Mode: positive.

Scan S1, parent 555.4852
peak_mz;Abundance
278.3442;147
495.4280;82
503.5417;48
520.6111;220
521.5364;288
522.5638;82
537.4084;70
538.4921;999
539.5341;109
Tentative composition C36H63N2O2+. A better scan would help confirm this. Some main peaks are unassigned, so the spectrum may be mixed. Retention 694 s.

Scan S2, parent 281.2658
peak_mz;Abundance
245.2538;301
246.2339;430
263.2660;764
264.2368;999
Tentative composition C18H34NO+. What was isolated is the M+1 isotope of that ion. Retention 708 s.

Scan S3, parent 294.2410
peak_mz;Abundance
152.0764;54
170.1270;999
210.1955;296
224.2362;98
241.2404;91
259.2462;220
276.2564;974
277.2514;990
Tentative composition C18H32NO2+. A better scan would help confirm this. Some main peaks are unassigned, so the spectrum may be mixed. Retention 712 s.

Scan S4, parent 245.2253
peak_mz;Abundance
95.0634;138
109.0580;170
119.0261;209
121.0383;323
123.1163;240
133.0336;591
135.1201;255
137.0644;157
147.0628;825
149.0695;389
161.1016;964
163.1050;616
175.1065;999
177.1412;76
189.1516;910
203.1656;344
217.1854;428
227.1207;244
Composition C18H29+; not identified further. A better scan would help confirm this. Some main peaks are unassigned, so the spectrum may be mixed. Retention 713 s.

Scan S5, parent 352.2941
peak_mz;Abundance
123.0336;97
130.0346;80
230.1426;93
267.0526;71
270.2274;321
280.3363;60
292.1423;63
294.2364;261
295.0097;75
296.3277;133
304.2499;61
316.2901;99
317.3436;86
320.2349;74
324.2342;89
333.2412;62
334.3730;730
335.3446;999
Tentative composition C20H38N3O2+. A better scan would help confirm this. Some main peaks are unassigned, so the spectrum may be mixed. Retention 715 s.

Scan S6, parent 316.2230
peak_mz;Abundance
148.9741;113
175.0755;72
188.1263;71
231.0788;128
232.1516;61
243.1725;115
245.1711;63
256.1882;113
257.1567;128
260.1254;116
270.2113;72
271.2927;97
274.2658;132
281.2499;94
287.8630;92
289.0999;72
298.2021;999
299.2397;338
Tentative composition C18H31NNaO2+. Another ion of the same compound would help confirm this. Some main peaks are unassigned, so the spectrum may be mixed. Retention 720 s.

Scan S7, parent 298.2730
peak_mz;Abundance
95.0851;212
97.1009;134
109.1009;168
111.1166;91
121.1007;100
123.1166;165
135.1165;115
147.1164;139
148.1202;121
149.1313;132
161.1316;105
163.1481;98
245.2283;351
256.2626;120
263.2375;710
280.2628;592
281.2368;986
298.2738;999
Composition C18H36NO2+; not identified further. Retention 723 s.
Peak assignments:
- 95.0851 = C7H11+
- 97.1009 = C7H13+
- 109.1009 = C8H13+
- 111.1166 = C8H15+
- 121.1007 = C9H13+
- 123.1166 = C9H15+
- 135.1165 = C10H15+
- 147.1164 = C11H15+
- 149.1313 = C11H17+
- 161.1316 = C12H17+
- 163.1481 = C12H19+
- 256.2626 = C16H34NO+ loss of C2H2O
- 263.2375 = C18H31O+ loss of H2O + NH3
- 280.2628 = C18H34NO+ loss of H2O
- 298.2738 = C18H36NO2+ (precursor)

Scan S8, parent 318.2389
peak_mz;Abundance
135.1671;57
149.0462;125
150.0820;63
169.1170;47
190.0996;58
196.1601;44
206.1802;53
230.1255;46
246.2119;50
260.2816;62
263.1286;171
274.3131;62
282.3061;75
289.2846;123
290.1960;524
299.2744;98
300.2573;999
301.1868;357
Composition C18H33NNaO2+; not identified further. Another ion of the same compound would help confirm this. Retention 727 s.

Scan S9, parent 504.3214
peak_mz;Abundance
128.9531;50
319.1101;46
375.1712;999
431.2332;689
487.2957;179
Tentative composition C29H47NO4P+. Retention 727 s.
Ranked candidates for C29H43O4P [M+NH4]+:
- CC(C)(C)c1cc2c(c(C(C)(C)C)c1)OP(=O)(O)Oc1c(cc(C(C)(C)C)cc1C(C)(C)C)C2 47%
- not listed 53%
Peak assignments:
- 319.1101 = C17H20O4P+
- 375.1712 = C21H28O4P+
- 431.2332 = C25H36O4P+ loss of C4H11N
- 487.2957 = C29H44O4P+ loss of NH3

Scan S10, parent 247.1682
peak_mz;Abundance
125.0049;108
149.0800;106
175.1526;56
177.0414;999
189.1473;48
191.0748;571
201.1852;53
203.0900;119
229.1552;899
Composition C16H23O2+; not identified further. A better scan would help confirm this. Some main peaks are unassigned, so the spectrum may be mixed. Retention 729 s.

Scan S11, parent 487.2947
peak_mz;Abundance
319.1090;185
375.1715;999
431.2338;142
Tentatively CC(C)(C)c1cc2c(c(C(C)(C)C)c1)OP(=O)(O)Oc1c(cc(C(C)(C)C)cc1C(C)(C)C)C2 (C29H43O4P, [M+H]+). Likely class: Organic phosphoric acids and derivatives. Retention 729 s.
Ranked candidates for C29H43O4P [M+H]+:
- CC(C)(C)c1cc2c(c(C(C)(C)C)c1)OP(=O)(O)Oc1c(cc(C(C)(C)C)cc1C(C)(C)C)C2 53%
- CC(C)(C)c1ccc2c(C(C)(C)C)c1Cc1c(C(C)(C)C)ccc(c1C(C)(C)C)OP(=O)(O)O2 4%
- COP1(=O)Oc2c(cc(C(C)(C)C)cc2C(C)(C)C)-c2cc(C(C)(C)C)cc(C(C)(C)C)c2O1 4%
- CC(C)(C)c1cc2c(c(C(C)(C)C)c1)Cc1c(cc(C(C)(C)C)cc1C(C)(C)C)OP(=O)(O)O2 4%
- not listed 35%
Peak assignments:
- 319.1090 = C17H20O4P+
- 375.1715 = C21H28O4P+
- 431.2338 = C25H36O4P+ loss of C4H8

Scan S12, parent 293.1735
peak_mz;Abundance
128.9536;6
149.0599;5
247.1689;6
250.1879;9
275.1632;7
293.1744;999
Composition C17H25O4+; not identified further. Retention 732 s.
Peak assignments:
- 149.0599 = C9H9O2+
- 247.1689 = C16H23O2+ loss of CH2O2
- 275.1632 = C17H23O3+ loss of H2O
- 293.1744 = C17H25O4+ (precursor)

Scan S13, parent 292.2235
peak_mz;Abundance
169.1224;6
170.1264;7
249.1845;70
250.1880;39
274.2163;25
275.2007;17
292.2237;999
Composition C16H31NNaO2+; not identified further. Another ion of the same compound would help confirm this. Retention 738 s.

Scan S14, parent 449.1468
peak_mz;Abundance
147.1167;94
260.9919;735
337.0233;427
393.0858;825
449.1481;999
Mass differences fit C4H8 to 393.0858. Fragments with one fitting formula: 147.1167 C11H15+. Tentative formulas, best first: C19H31O8P2+, score 0.40; C24H27NaO5P+, score 0.11. Retention 743 s.

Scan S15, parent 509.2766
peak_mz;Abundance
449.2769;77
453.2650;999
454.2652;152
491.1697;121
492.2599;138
Composition C29H43NaO4P+; not identified further. Another ion of the same compound would help confirm this. Retention 748 s.

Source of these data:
Organism or sample type: Homo sapiens
MS platform: LTQ Orbitrap Velos
Preparation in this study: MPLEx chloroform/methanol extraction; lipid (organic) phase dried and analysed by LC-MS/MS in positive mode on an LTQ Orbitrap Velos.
Run details: method: lipidomics, positive mode; time: 12 hours; treatment: icMERS-CoV infection; material: Calu-3 2B4 cells
Dataset: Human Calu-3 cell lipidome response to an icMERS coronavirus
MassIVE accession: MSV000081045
